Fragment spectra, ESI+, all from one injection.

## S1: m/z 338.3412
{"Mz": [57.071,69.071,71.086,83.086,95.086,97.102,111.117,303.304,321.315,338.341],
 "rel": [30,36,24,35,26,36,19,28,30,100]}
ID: Ion C22H44NO+, likely [M+H]+ of C22H43NO; structure open. (p = 0.94). RT 997 s. Collision energy 30.
Peak formulas, by exact mass: 57.071 C4H9+; 69.071 C5H9+; 71.086 C5H11+; 83.086 C6H11+; 95.086 C7H11+; 97.102 C7H13+; 111.117 C8H15+; 303.304 C22H39+ loss of H2O + NH3; 321.315 C22H41O+ loss of NH3; 338.341 precursor

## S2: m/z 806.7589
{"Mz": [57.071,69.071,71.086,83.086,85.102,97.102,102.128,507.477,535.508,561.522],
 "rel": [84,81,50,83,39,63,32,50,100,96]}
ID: Composition C51H100NO5+; not identified further. Class: Glycerolipids. (p = 0.95). RT 997 s. Collision energy 30.
Peak formulas, by exact mass: 57.071 C4H9+; 69.071 C5H9+; 71.086 C5H11+; 83.086 C6H11+; 85.102 C6H13+; 97.102 C7H13+; 507.477 C33H63O3+

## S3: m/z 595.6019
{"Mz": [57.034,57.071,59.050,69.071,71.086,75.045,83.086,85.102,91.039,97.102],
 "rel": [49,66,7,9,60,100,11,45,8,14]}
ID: Fragments with one fitting formula: 97.102 C7H13+, 91.039 C3H7O3+, 85.102 C6H13+, 83.086 C6H11+, 75.045 C3H7O2+, 71.086 C5H11+. No confident formula. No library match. RT 998 s. Collision energy 30.

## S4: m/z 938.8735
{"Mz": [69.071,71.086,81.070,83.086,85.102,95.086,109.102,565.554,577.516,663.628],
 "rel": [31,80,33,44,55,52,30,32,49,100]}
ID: Fragments with one fitting formula: 109.102 C8H13+, 95.086 C7H11+, 85.102 C6H13+, 83.086 C6H11+, 81.070 C6H9+, 71.086 C5H11+. No confident formula. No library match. RT 999 s. Collision energy 30.

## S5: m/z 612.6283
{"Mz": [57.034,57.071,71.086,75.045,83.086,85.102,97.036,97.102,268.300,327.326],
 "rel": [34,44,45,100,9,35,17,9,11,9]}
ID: Fragments with one fitting formula: 97.102 C7H13+, 85.102 C6H13+, 83.086 C6H11+, 75.045 C3H7O2+. No confident formula. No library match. RT 1000 s. Collision energy 30.

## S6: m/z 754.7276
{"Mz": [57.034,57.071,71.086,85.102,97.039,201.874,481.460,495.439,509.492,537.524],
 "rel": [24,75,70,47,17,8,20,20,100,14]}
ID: Composition C47H96NO5+; not identified further. Class: Glycerolipids. (p = 0.99). RT 1001 s. Collision energy 30.
Peak formulas, by exact mass: 57.034 C3H5O+; 57.071 C4H9+; 71.086 C5H11+; 85.102 C6H13+

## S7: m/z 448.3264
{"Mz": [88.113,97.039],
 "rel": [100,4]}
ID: Fragments with one fitting formula: 88.113 C5H14N+. Tentative formulas, best first: C23H46NO7+ 0.83. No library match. RT 1002 s. Collision energy 30.

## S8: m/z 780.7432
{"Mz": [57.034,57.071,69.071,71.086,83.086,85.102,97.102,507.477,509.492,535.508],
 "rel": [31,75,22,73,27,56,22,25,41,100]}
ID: Composition C49H98NO5+; not identified further. (p = 0.97). RT 1003 s. Collision energy 30.
Peak formulas, by exact mass: 57.034 C3H5O+; 57.071 C4H9+; 69.071 C5H9+; 71.086 C5H11+; 83.086 C6H11+; 85.102 C6H13+; 97.102 C7H13+

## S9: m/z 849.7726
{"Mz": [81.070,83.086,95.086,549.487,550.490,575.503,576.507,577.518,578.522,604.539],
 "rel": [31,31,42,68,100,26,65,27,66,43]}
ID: Composition C53H102NO6+; not identified further. What was isolated is the M+1 isotope of that ion. (p = 0.98). RT 1005 s. Collision energy 30.

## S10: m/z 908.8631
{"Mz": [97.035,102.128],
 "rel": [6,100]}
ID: Ion formula probably C57H114NO6+. (p = 0.79). RT 1005 s. Collision energy 30.

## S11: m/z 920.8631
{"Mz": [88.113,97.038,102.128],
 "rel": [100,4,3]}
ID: Ion formula probably C58H114NO6+. Class: Glycerolipids. (p = 0.84). RT 1005 s. Collision energy 30.

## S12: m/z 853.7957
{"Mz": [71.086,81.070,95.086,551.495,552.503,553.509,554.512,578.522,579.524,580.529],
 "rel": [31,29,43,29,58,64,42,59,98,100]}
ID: Composition C52H105N2O6+; not identified further. Another ion of the same compound would help confirm this. (p = 0.95). RT 1007 s. Collision energy 30.
Peak formulas, by exact mass: 71.086 C5H11+; 81.070 C6H9+; 95.086 C7H11+

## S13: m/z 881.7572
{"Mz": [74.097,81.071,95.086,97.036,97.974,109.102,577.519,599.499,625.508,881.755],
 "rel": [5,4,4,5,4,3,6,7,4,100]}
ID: Composition C55H102NaO6+; not identified further. Class: Glycerolipids. Another ion of the same compound would help confirm this. (p = 0.97). RT 1007 s. Collision energy 30.
Peak formulas, by exact mass: 81.071 C6H9+; 95.086 C7H11+; 109.102 C8H13+; 881.755 precursor

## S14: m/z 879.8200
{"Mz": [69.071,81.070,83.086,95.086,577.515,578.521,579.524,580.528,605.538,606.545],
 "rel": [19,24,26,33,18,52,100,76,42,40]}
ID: Fragments with one fitting formula: 95.086 C7H11+, 83.086 C6H11+, 81.070 C6H9+. No confident formula. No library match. RT 1007 s. Collision energy 30.

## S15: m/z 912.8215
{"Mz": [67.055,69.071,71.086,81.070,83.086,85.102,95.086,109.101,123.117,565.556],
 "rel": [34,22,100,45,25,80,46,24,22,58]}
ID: Ion formula probably C55H110NO8+. RT 1009 s. Collision energy 30.
Peak formulas, by exact mass: 67.055 C5H7+; 69.071 C5H9+; 71.086 C5H11+; 81.070 C6H9+; 83.086 C6H11+; 85.102 C6H13+; 95.086 C7H11+; 109.101 C8H13+; 123.117 C9H15+; 565.556 C37H73O3+

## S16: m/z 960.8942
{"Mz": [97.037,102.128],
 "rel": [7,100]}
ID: Ion formula probably C61H118NO6+. Class: Glycerolipids. (p = 0.82). RT 1010 s. Collision energy 30.

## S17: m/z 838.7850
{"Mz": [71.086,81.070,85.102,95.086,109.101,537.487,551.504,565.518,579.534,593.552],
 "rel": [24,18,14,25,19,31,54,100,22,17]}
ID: Composition C52H104NO6+; not identified further. Class: Glycerolipids. (p = 1.00). RT 1012 s. Collision energy 30.
Peak formulas, by exact mass: 71.086 C5H11+; 81.070 C6H9+; 85.102 C6H13+; 95.086 C7H11+; 109.101 C8H13+; 551.504 C35H67O4+; 593.552 C38H73O4+

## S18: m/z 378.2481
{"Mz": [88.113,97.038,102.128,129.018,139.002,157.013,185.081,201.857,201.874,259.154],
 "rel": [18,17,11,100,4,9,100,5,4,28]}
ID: Likely Tributyl citrate, CCCCOC(=O)CC(O)(CC(=O)OCCCC)C(=O)OCCCC or a close isomer (C18H32O7, [M+NH4]+). (p = 0.82). RT 1012 s. Collision energy 30.
Peak formulas, by exact mass: 129.018 C5H5O4+; 157.013 C6H5O5+; 185.081 C9H13O4+ loss of C9H23NO3; 259.154 C13H23O5+ loss of C5H13NO2
Chance of each structure for C18H32O7 [M+NH4]+: Tributyl citrate, CCCCOC(=O)CC(O)(CC(=O)OCCCC)C(=O)OCCCC: 39%; tris(2-methylpropyl) 2-hydroxypropane-1,2,3-tricarboxylate, CC(C)COC(=O)CC(O)(CC(=O)OCC(C)C)C(=O)OCC(C)C: 4%; other: 57%

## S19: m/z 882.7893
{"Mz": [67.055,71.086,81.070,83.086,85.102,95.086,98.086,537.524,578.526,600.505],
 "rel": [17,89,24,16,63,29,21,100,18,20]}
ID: Composition C57H104NO5+; not identified further. (p = 0.92) The spectrum may be mixed. RT 1013 s. Collision energy 30.
Peak formulas, by exact mass: 67.055 C5H7+; 71.086 C5H11+; 81.070 C6H9+; 83.086 C6H11+; 85.102 C6H13+; 95.086 C7H11+

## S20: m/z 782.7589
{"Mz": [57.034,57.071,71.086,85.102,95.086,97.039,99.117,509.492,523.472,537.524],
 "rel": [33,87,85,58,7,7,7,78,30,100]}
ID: Composition C49H100NO5+; not identified further. (p = 1.00). RT 1014 s. Collision energy 30.
Peak formulas, by exact mass: 57.034 C3H5O+; 57.071 C4H9+; 71.086 C5H11+; 85.102 C6H13+; 95.086 C7H11+; 99.117 C7H15+

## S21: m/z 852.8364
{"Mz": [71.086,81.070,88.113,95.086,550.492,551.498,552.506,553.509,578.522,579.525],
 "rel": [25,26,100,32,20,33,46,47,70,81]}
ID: Fragments with one fitting formula: 95.086 C7H11+, 88.113 C5H14N+, 81.070 C6H9+. No confident formula. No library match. The spectrum may be mixed. RT 1014 s. Collision energy 30.

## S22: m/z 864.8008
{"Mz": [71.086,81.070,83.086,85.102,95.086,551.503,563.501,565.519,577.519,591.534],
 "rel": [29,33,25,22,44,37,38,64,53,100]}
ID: Composition C54H106NO6+; not identified further. (p = 1.00). RT 1015 s. Collision energy 30.
Peak formulas, by exact mass: 71.086 C5H11+; 81.070 C6H9+; 83.086 C6H11+; 85.102 C6H13+; 95.086 C7H11+; 551.503 C35H67O4+; 577.519 C37H69O4+

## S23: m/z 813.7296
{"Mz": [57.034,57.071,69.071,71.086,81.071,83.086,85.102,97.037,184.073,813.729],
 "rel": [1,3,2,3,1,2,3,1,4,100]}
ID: Fragments with one fitting formula: 85.102 C6H13+. No confident formula. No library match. RT 1017 s. Collision energy 30.

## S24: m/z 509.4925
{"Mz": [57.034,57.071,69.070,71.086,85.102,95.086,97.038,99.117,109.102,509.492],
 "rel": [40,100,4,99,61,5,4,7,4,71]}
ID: Ion formula probably C33H65O3+. (p = 0.80). RT 1017 s. Collision energy 30.
Peak formulas, by exact mass: 57.034 C3H5O+; 57.071 C4H9+; 71.086 C5H11+; 85.102 C6H13+; 95.086 C7H11+; 99.117 C7H15+; 509.492 precursor

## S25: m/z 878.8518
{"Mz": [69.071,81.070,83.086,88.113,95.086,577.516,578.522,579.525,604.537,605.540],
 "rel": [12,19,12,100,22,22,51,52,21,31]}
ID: Fragments with one fitting formula: 95.086 C7H11+, 88.113 C5H14N+, 83.086 C6H11+, 81.070 C6H9+. No confident formula. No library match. The spectrum may be mixed. RT 1018 s. Collision energy 30.

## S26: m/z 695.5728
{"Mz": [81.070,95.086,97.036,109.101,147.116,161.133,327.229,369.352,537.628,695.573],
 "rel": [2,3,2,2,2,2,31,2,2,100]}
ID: Composition C47H76NaO2+; not identified further. RT 1020 s. Collision energy 30.

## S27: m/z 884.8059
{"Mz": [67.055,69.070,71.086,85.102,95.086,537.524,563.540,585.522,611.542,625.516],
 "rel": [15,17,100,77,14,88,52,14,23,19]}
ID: Ion formula probably C57H106NO5+. RT 1021 s. Collision energy 30.
Peak formulas, by exact mass: 67.055 C5H7+; 69.070 C5H9+; 71.086 C5H11+; 85.102 C6H13+; 95.086 C7H11+; 537.524 C35H69O3+; 563.540 C37H71O3+; 611.542 C41H71O3+

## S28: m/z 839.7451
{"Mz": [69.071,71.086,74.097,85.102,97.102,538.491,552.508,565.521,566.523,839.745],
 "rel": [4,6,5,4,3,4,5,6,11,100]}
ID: Ion formula probably C53H100NaO5+. Another ion of the same compound would help confirm this. RT 1022 s. Collision energy 30.

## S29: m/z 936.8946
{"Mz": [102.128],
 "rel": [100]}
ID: Ion formula probably C59H118NO6+. (p = 0.52). RT 1025 s. Collision energy 30.

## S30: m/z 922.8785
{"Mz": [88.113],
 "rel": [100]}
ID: Ion formula probably C58H116NO6+. (p = 0.90). RT 1026 s. Collision energy 30.

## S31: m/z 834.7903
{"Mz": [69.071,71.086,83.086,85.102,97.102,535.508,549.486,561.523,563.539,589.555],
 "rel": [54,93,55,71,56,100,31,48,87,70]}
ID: Composition C53H104NO5+; not identified further. (p = 1.00). RT 1027 s. Collision energy 30.
Peak formulas, by exact mass: 69.071 C5H9+; 71.086 C5H11+; 83.086 C6H11+; 85.102 C6H13+; 97.102 C7H13+; 589.555 C39H73O3+

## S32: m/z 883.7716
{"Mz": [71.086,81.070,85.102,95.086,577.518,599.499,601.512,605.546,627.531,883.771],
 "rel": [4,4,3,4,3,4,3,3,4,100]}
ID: Ion C55H104NaO6+, likely [M+Na]+ of C55H104O6; structure open. (p = 0.85). RT 1027 s. Collision energy 30.
Peak formulas, by exact mass: 71.086 C5H11+; 81.070 C6H9+; 85.102 C6H13+; 95.086 C7H11+; 577.518 C35H70NaO4+; 883.771 precursor

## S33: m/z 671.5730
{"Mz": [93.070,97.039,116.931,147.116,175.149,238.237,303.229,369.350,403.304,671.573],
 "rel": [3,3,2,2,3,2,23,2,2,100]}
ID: A weak lead: CE 18:2, C45H76O2, [M+Na]+. RT 1027 s. Collision energy 30.

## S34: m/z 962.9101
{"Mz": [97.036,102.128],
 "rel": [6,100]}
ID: Ion formula probably C61H120NO6+. (p = 0.78). RT 1029 s. Collision energy 30.

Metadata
Organism: Mus musculus
Instrument: Thermo Q Exactive Plus Orbitrap
Sample metadata: strain: N2A Piezo1 knockout cell line; material: Neuro2A cells; method: positive ionization, reversed phase lipidomics; time: 48 hours after transfection; chromatography: Reversed phase; Agilent InfinityLab Poroshell 120 EC-C18 (100 x 3mm,2.7um)
Dataset: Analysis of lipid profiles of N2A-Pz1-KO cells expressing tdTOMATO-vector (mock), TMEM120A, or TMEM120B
